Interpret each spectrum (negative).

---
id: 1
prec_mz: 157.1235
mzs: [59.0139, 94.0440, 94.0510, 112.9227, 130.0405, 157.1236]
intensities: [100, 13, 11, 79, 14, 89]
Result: Likely formula C9H18O2 ([M-H]-, ion C9H17O2-). The spectrum may be mixed. Eluted at 2.7 min. Energy setting: 77.

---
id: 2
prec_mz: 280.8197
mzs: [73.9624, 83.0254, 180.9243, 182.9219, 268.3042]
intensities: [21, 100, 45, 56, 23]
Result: Likely inorganic or metal-containing ion. A better scan would help confirm this. Eluted at 2.7 min. Energy setting: 77.

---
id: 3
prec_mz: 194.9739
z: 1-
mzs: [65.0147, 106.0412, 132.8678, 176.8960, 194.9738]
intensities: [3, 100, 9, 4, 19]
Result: Likely inorganic or metal-containing ion. A better scan would help confirm this. Eluted at 2.7 min. Energy setting: 77.

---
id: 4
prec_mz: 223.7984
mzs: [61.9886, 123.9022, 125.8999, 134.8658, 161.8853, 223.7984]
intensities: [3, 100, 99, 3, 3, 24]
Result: Likely inorganic or metal-containing ion. A better scan would help confirm this. Eluted at 2.7 min. Energy setting: 77.

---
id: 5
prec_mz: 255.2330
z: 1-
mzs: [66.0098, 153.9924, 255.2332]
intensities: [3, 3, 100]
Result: The ion is C16H31O2-. A better scan would help confirm this. Eluted at 2.7 min. Energy setting: 77.

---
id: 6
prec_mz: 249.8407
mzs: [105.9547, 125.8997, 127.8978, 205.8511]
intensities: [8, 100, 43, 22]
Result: Likely inorganic or metal-containing ion. Eluted at 2.7 min. Energy setting: 77.

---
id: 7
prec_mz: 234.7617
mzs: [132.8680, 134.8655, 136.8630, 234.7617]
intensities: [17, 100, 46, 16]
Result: Likely inorganic or metal-containing ion. A better scan would help confirm this. Eluted at 2.7 min. Energy setting: 77.

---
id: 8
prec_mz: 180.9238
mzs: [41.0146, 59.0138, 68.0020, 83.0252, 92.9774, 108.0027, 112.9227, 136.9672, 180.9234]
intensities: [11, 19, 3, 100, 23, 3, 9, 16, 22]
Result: Unassigned. Eluted at 2.7 min. Energy setting: 77.

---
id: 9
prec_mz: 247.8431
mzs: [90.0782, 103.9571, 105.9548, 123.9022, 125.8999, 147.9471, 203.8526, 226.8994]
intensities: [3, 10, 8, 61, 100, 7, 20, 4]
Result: Likely inorganic or metal-containing ion. Eluted at 2.7 min. Energy setting: 77.

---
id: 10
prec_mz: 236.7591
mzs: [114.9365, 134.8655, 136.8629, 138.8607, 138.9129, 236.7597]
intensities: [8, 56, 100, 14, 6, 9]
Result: Likely inorganic or metal-containing ion. Eluted at 2.7 min. Energy setting: 77.

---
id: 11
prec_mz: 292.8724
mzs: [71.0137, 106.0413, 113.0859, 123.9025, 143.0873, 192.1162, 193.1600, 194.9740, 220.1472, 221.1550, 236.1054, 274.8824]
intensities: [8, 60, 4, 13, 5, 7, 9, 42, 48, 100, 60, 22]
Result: No annotation. The spectrum may be mixed. Eluted at 2.7 min. Energy setting: 77.

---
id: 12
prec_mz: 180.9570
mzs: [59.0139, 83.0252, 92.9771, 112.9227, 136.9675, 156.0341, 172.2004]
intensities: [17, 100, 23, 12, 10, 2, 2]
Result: Tentative formulas, best first: C4H3Cl2N2O2-, score 0.38. The spectrum may be mixed. Eluted at 2.7 min. Energy setting: 77.

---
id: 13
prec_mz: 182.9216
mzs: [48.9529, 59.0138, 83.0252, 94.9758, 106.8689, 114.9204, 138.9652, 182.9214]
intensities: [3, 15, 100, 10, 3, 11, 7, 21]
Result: No annotation. Eluted at 2.7 min. Energy setting: 77.

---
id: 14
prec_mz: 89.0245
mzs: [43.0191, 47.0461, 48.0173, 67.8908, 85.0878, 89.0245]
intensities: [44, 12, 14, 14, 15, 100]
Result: Best ion formula, uncertain: C3H5O3-. Eluted at 2.7 min. Energy setting: 77.

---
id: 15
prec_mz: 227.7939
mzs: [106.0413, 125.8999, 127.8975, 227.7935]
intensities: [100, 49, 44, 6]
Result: Likely inorganic or metal-containing ion. The spectrum may be mixed. Eluted at 2.7 min. Energy setting: 77.

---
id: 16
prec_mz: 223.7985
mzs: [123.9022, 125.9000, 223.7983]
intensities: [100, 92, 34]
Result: Likely inorganic or metal-containing ion. Eluted at 2.7 min. Energy setting: 77.

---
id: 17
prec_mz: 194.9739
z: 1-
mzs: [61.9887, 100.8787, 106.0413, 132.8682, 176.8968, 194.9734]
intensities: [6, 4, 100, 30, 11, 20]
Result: Likely inorganic or metal-containing ion. A better scan would help confirm this. Eluted at 2.8 min. Energy setting: 77.

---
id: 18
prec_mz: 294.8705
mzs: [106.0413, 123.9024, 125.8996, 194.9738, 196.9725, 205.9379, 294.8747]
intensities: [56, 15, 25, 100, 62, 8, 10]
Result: Likely inorganic or metal-containing ion. Eluted at 2.8 min. Energy setting: 77.

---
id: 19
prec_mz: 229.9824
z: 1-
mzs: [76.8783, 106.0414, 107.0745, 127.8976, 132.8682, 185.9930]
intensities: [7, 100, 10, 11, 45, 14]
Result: Losses from the precursor: CO2 to 185.9930. Eluted at 2.8 min. Energy setting: 77.

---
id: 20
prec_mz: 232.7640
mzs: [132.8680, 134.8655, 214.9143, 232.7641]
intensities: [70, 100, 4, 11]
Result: Likely inorganic or metal-containing ion. A better scan would help confirm this. Eluted at 2.8 min. Energy setting: 77.

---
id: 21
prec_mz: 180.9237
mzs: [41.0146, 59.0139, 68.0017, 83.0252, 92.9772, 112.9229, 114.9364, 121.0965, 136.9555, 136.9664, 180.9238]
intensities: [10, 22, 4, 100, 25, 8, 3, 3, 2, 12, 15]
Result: Unknown. Eluted at 2.8 min. Energy setting: 77.

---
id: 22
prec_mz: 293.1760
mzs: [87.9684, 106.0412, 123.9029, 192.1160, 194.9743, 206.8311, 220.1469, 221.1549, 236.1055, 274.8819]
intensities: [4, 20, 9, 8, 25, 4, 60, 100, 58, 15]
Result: Tentative formulas, best first: C17H25O4-, score 0.71. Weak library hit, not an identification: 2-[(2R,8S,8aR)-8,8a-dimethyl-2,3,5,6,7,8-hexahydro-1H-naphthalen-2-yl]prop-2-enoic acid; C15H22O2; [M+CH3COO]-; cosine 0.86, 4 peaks. Eluted at 2.8 min. Energy setting: 77.

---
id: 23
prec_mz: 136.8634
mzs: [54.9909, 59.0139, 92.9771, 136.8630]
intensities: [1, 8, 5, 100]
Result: Likely inorganic or metal-containing ion. A better scan would help confirm this. Eluted at 2.8 min. Energy setting: 77.

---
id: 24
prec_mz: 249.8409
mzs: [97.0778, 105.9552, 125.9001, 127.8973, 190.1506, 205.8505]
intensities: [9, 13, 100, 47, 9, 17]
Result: Likely inorganic or metal-containing ion. Eluted at 2.8 min. Energy setting: 77.

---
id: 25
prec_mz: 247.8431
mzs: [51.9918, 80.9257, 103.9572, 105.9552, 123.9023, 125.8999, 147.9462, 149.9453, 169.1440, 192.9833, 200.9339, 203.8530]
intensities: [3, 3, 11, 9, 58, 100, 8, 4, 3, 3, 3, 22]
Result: Likely inorganic or metal-containing ion. Eluted at 2.8 min. Energy setting: 77.

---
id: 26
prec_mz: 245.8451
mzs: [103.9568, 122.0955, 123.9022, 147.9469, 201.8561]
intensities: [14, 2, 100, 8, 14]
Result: Likely inorganic or metal-containing ion. Eluted at 2.8 min. Energy setting: 77.

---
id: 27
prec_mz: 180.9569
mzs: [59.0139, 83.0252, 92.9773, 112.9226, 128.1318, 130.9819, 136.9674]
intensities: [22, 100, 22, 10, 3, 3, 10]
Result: Tentative formulas, best first: C4H3Cl2N2O2-, score 0.38. The spectrum may be mixed. Eluted at 2.8 min. Energy setting: 77.

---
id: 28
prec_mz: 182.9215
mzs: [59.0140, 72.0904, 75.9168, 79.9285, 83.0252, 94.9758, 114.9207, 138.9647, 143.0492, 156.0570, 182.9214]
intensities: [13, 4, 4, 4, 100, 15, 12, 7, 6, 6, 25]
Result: Unassigned. Eluted at 2.8 min. Energy setting: 77.

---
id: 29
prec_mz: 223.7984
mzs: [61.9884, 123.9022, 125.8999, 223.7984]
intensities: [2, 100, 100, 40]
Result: Likely inorganic or metal-containing ion. A better scan would help confirm this. Eluted at 2.8 min. Energy setting: 77.

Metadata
MS platform: Thermo Orbitrap Exploris 240
Run type: blank
Run details: material: Bacterial cells
Dataset: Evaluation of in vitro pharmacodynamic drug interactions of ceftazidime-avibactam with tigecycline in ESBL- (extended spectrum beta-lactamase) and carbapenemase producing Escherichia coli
